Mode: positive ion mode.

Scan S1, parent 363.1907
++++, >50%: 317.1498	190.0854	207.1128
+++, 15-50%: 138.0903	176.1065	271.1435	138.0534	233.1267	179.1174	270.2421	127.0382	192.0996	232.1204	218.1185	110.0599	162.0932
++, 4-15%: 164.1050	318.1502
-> Assigned ions: 317.1498 C17H21N2O4+, 190.0854 C11H12NO2+. Tentative composition C19H27N2O5+. tR 7.2 min.

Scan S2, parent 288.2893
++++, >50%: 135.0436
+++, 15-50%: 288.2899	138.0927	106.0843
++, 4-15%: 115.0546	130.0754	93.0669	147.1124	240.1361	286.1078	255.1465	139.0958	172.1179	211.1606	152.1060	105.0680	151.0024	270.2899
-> Tentative composition C17H38NO2+. tR 7.4 min.

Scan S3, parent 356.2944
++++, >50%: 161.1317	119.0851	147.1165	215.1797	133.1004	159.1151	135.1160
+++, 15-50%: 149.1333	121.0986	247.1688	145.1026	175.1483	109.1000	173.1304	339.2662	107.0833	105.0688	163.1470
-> Formula candidates: C24H38NO+, score 0.79. The first would be C24H37NO as [M+H]+. Under C24H38NO+: peaks explained: 215.1797 C16H23+, 161.1317 C12H17+, 147.1165 C11H15+, 135.1160 C10H15+, 133.1004 C10H13+, 119.0851 C9H11+. Mass differences fit NH3 to 339.2662. tR 7.5 min.

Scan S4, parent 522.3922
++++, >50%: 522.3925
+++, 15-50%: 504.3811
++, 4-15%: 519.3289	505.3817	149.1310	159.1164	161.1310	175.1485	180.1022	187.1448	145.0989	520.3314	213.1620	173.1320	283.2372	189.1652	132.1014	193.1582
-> Mass differences fit H2O to 504.3811. Fragments with one fitting formula: 173.1320 C13H17+, 159.1164 C12H15+, 132.1014 C6H14NO2+. tR 7.9 min.

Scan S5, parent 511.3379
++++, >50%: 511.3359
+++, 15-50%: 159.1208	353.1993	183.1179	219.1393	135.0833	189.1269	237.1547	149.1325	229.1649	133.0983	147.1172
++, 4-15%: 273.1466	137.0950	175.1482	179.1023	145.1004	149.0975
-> Tentative composition C30H48NaO5+. A better scan would help confirm this. tR 8.1 min.

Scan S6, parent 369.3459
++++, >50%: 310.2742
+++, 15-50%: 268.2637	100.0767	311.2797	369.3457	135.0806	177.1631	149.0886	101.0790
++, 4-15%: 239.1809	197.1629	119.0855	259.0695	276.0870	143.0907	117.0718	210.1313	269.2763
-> Fragments with one fitting formula: 135.0806 C9H11O+, 119.0855 C9H11+. tR 8.2 min.

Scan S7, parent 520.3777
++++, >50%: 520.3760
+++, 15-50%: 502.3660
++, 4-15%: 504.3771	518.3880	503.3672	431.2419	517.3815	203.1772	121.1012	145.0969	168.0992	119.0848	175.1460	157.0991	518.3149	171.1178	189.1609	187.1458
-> Main product ions: 502.3660 C34H48NO2+, 121.1012 C9H13+, 119.0848 C9H11+. Tentative composition C34H50NO3+. tR 8.2 min.

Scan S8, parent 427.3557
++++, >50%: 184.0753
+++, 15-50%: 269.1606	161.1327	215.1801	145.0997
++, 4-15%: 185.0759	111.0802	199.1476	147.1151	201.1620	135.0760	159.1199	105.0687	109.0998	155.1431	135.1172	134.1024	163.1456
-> Fragments with one fitting formula: 161.1327 C12H17+, 155.1431 C10H19O+, 111.0802 C7H11O+. tR 8.3 min.

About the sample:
The study covers: Homo sapiens, Rattus norvegicus
Acquired on: maXis
Preparation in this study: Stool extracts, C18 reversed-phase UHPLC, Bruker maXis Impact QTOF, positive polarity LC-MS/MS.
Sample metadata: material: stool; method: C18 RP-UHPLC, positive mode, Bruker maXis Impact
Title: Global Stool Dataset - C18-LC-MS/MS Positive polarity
Tags: Stool
